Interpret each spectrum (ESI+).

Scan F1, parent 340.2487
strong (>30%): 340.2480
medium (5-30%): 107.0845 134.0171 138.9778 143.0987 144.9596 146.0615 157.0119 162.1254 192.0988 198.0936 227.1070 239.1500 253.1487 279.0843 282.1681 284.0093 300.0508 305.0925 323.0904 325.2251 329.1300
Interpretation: Best ion formula, uncertain: C19H34NO4+. It comes off at 349 s.

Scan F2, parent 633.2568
strong (>30%): 299.1408 [C17H19N2O3+] 300.1411 633.2569 [C33H37N4O9+ (precursor)]
medium (5-30%): 197.1058 [C10H15NO3+•] 205.0975 [C11H13N2O2+] 222.1175 [C15H14N2+•] 227.1316 [C15H17NO+•] 252.1829 [C11H26NO5+] 264.1776 271.1444 [C16H19N2O2+] 283.1074 [C16H15N2O3+] 285.1208 300.2401 301.1174 309.1490 [C20H21O3+] 429.1655 460.2017 595.2392 [C30H35N4O9+ (loss of C3H2)] 599.2552 621.9755 626.9751 629.9821
Interpretation: Best ion formula, uncertain: C33H37N4O9+. This spectrum alone may not be enough to confirm it. It comes off at 364 s.

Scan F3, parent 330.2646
strong (>30%): 85.0289 [C4H5O2+] 330.2640 [C18H36NO4+ (precursor)]
medium (5-30%): 113.0601 [C6H9O2+] 271.1890 272.1976
weak (<5%): 83.0850 85.1028 86.0312 87.0281 99.1230 133.1004 141.1637 [C10H21+] 144.1006 145.1057 159.1148 173.1355 185.1318 214.7517 219.0974 219.1528 253.1297 298.1352
Interpretation: The ion is C18H36NO4+. This scan alone may not settle the call. It comes off at 354 s.

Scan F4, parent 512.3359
strong (>30%): 184.0746 [C5H15NO4P+] 512.3362 [C24H51NO8P+ (precursor)]
medium (5-30%): 104.1076 [C5H14NO+] 124.9998 [C2H6O4P+]
weak (<5%): 86.0963 105.1115 185.0746 258.1075 436.3054 494.3208 495.3268
Interpretation: Tentatively the lipid LPC 16:0;O (C24H50NO8P, [M+H]+). It comes off at 355 s.

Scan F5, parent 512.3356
strong (>30%): 184.0741 [C5H15NO4P+] 512.3369 [C24H51NO8P+ (precursor)]
medium (5-30%): 104.1090 124.9984
weak (<5%): 86.0970 [C5H12N+] 97.1039 105.1131 161.1321 184.0241 184.1078 185.0787 192.8805 225.1630 284.9492 311.2650 337.2316 413.3129 414.3083 438.0718 494.3283 [C24H49NO7P+ (loss of H2O)] 494.7125 500.1710
Interpretation: Likely formula C24H50NO8P ([M+H]+, ion C24H51NO8P+). This scan alone may not settle the call. It comes off at 351 s.

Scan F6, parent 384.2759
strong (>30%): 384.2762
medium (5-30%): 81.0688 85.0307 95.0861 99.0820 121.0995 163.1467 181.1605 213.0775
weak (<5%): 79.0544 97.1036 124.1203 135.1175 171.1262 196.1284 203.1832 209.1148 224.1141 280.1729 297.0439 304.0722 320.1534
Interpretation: Best ion formula, uncertain: C21H38NO5+. It comes off at 351 s.

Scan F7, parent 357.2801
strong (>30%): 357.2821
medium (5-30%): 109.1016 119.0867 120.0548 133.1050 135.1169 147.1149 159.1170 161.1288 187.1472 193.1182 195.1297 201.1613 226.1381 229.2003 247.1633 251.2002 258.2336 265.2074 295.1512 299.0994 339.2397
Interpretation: Best ion formula, uncertain: C24H37O2+. It comes off at 367 s.

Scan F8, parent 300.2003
strong (>30%): 121.1031 163.1492 [C12H19+] 283.1798
medium (5-30%): 83.0858 [C6H11+] 91.0547 [C7H7+] 107.0872 109.1007 [C8H13+] 121.0656 [C8H9O+] 135.0807 [C9H11O+] 139.0728 145.1020 [C11H13+] 161.1316 164.1533 177.1673 187.1485 [C14H19+] 188.1546 205.1619 [C11H25OS+ (loss of C5H5NO)] 223.1740 255.1967 284.1793 285.1672 300.2040 [C16H30NO2S+ (precursor)]
Interpretation: Best ion formula, uncertain: C16H30NO2S+. This scan alone may not settle the call. It comes off at 355 s.

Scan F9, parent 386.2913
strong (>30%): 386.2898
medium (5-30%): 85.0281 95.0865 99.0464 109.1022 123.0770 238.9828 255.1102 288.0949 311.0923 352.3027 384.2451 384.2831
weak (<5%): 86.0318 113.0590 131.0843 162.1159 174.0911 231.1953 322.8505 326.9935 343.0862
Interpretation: Best ion formula, uncertain: C21H40NO5+. It comes off at 363 s.

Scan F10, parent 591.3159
strong (>30%): 301.1568 591.3159 [C30H48NaO10+ (precursor)]
medium (5-30%): 180.1029 199.0220 [C6H8NaO6+] 217.0349 [C8H9O7+] 302.1565 303.1704 343.1739 [C15H28NaO7+] 357.2831 392.1657 415.2817 [C24H40NaO4+] 466.2363 589.2965
weak (<5%): 135.1150 163.0008 [C6H4NaO4+] 344.1632 358.2754 359.2774 401.3495 416.2726 433.2862 449.2652
Interpretation: Best ion formula, uncertain: C30H48NaO10+. This scan alone may not settle the call. It comes off at 366 s.
Structure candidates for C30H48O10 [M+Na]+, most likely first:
0.12 hyodeoxycholate 6-O-(beta-glucuronate), CC(CCC(=O)O)C1CCC2C3CC(OC4OC(C(=O)O)C(O)C(O)C4O)C4CC(O)CCC4(C)C3CCC12C
0.06 chenodeoxycholoyl-24-O-(beta-glucuronate), CC(CCC(=O)OC1OC(C(=O)O)C(O)C(O)C1O)C1CCC2C3C(O)CC4CC(O)CCC4(C)C3CCC12C
0.03 deoxycholoyl-24-O-(beta-glucuronate), CC(CCC(=O)OC1OC(C(=O)O)C(O)C(O)C1O)C1CCC2C3CCC4CC(O)CCC4(C)C3CC(O)C12C
0.79 other

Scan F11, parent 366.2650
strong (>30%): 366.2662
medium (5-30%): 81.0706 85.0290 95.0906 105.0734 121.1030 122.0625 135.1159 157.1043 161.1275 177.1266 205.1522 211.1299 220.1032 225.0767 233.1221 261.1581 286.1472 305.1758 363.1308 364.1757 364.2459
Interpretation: Best ion formula, uncertain: C21H36NO4+. It comes off at 366 s.

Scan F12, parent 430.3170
strong (>30%): 430.3177 [C23H44NO6+ (precursor)]
medium (5-30%): 85.0288 [C4H5O2+]
weak (<5%): 95.0857 [C7H11+] 123.1176 [C9H15+] 139.1107 144.1071 153.1278 [C10H17O+] 163.1117 [C11H15O+] 167.1404 175.1489 [C13H19+] 177.1275 [C12H17O+] 205.1955 [C15H25+] 223.2062 [C15H27O+] 251.2013 [C16H27O2+] 269.2069 270.2162 287.2223 [C16H31O4+] 317.0993 325.2365 353.2292 371.2432 [C20H35O6+ (loss of C3H9N)] 412.2778
Interpretation: Best ion formula, uncertain: C23H44NO6+. It comes off at 362 s.

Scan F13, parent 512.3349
strong (>30%): 104.1070 [C5H14NO+] 184.0739 [C5H15NO4P+] 512.3365 [C24H51NO8P+ (precursor)]
medium (5-30%): 494.3277 [C24H49NO7P+ (loss of H2O)]
weak (<5%): 86.0964 105.1096 125.0002 [C2H6O4P+] 166.0643 185.0793 311.2563 495.3277
Interpretation: Tentatively the lipid LPC 16:0;O (C24H50NO8P, [M+H]+). It comes off at 352 s.

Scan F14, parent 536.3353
strong (>30%): 184.0753 [C12H10NO+] 518.3237 [C26H49NO7P+ (loss of H2O)]
medium (5-30%): 124.9992 337.2604 355.0063 357.0763 357.2756 358.2792 415.2843 [C19H44O7P+] 439.7171 455.2781 [C21H44O8P+ (loss of C5H7N)] 474.1636 519.3351 520.3322
weak (<5%): 104.1111 124.0766 [C7H10NO+] 215.1210 393.1767 417.7902 498.6041 515.2990 528.9188
Interpretation: Tentatively the lipid PC 18:1 (C26H50NO8P, [M+H]+). It comes off at 365 s.

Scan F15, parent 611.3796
strong (>30%): 381.3147 [C27H41O+] 399.3260 [C27H43O2+] 557.3474 [C33H49O7+ (loss of 3 H2O)]
medium (5-30%): 159.1180 [C12H15+] 173.1329 [C13H17+] 213.1620 239.1819 [C18H23+] 253.1949 [C19H25+] 255.2102 [C19H27+] 273.2207 [C19H29O+] 299.1378 363.3049 382.3168 400.3293 417.3392 [C27H45O3+] 539.3414 [C33H47O6+ (loss of H8O4)] 540.3378 558.3384 575.3585 [C33H51O8+ (loss of 2 H2O)] 576.3397 577.3432 [C32H49O9+ (loss of CH6O)]
weak (<5%): 169.0985
Interpretation: Best ion formula, uncertain: C33H55O10+. Likely class: Steroids and steroid derivatives. It comes off at 344 s.

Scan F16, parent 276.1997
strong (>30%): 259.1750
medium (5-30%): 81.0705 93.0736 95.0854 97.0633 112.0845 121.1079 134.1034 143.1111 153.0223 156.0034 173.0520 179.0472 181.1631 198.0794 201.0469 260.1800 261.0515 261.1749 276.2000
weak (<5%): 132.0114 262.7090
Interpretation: Precursor loses NH3 to 259.1750. Candidate ion formulas, none certain: C14H30NO2S+ 0.22. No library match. It comes off at 349 s.

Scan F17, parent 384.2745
strong (>30%): 384.2762 [C21H38NO5+ (precursor)]
medium (5-30%): 144.1051 163.1493 [C12H19+]
weak (<5%): 79.0540 [C6H7+] 81.0688 85.0294 [C4H5O2+] 95.0855 [C7H11+] 97.1000 99.0810 [C6H11O+] 121.1007 [C9H13+] 122.1035 126.0929 216.0579 232.1191 [C10H18NO5+] 262.1036 298.8771 307.1749 312.1334 315.1241 325.2022 [C18H29O5+ (loss of C3H9N)] 343.1376 369.1651
Interpretation: Best ion formula, uncertain: C21H38NO5+. It comes off at 350 s.

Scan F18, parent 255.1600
strong (>30%): 195.1389 [C12H19O2+ (loss of C2H4O2)]
medium (5-30%): 137.0942 139.0741 149.1331 [C11H17+] 151.1486 [C11H19+] 167.1424 191.1456 193.1603 [C13H21O+ (loss of CH2O3)] 196.1431 255.1595 [C14H23O4+ (precursor)]
weak (<5%): 109.0974 111.0780 123.0416 123.1144 135.0827 150.8773 175.1467
Interpretation: Likely formula C14H22O4 ([M+H]+, ion C14H23O4+). This scan alone may not settle the call. It comes off at 344 s.

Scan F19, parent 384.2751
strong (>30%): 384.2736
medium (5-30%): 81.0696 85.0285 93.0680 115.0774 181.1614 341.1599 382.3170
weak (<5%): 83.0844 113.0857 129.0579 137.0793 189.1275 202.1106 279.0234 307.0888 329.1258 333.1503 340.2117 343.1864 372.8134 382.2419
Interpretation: Best ion formula, uncertain: C21H38NO5+. It comes off at 345 s.

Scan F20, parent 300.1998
strong (>30%): 163.1487 [C12H19+] 283.1742 [C16H27O2S+ (loss of NH3)] 284.1771
medium (5-30%): 79.0544 [C6H7+] 81.0701 [C6H9+] 83.0862 [C6H11+] 85.1001 93.0700 [C7H9+] 95.0859 [C7H11+] 107.0531 [C4H11OS+] 107.0847 121.1023 [C9H13+] 123.1191 139.0766 [C8H11O2+] 153.0892 161.1312 164.1544 167.1084 [C10H15O2+] 187.1480 [C14H19+] 205.1585 [C14H21O+ (loss of C2H9NOS)] 223.1662 300.1992 [C16H30NO2S+ (precursor)]
Interpretation: Best ion formula, uncertain: C16H30NO2S+. It comes off at 354 s.

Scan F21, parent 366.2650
strong (>30%): 366.2655 [C21H36NO4+ (precursor)]
medium (5-30%): 85.0289 [C4H5O2+]
weak (<5%): 83.0854 [C6H11+] 93.0695 [C7H9+] 95.0866 [C7H11+] 107.0869 [C8H11+] 117.0716 121.1034 132.0882 134.1053 144.1048 145.1028 [C11H13+] 161.1358 177.1268 201.1667 275.1972 277.1334 289.1865 304.1556 363.9217 364.1800 364.2582
Interpretation: Best ion formula, uncertain: C21H36NO4+. Likely class: Fatty Acyls. It comes off at 365 s.

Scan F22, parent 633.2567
strong (>30%): 299.1406 [C17H19N2O3+] 633.2559 [C33H37N4O9+ (precursor)]
medium (5-30%): 227.1194 [C14H15N2O+] 243.1083 255.1104 [C10H15N4O4+] 283.1074 [C16H15N2O3+] 297.1240 [C17H17N2O3+] 300.1432 301.1201 [C16H17N2O4+] 303.1326 315.1387 [C22H19O2+] 317.1172
weak (<5%): 174.0931 [C11H12NO+] 190.0849 210.0825 217.1967 [C16H25+] 225.1058 227.0732 299.1065 326.1271 443.1568 [C21H23N4O7+] 478.1931
Interpretation: Best ion formula, uncertain: C33H37N4O9+. This spectrum alone may not be enough to confirm it. It comes off at 362 s.

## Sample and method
Organism: Homo sapiens
Mass spectrometer: maXis 4G
Preparation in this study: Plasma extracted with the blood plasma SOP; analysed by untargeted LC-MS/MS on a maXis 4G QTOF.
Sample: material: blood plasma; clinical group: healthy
Study: Nobel twin study blood plasma
Repository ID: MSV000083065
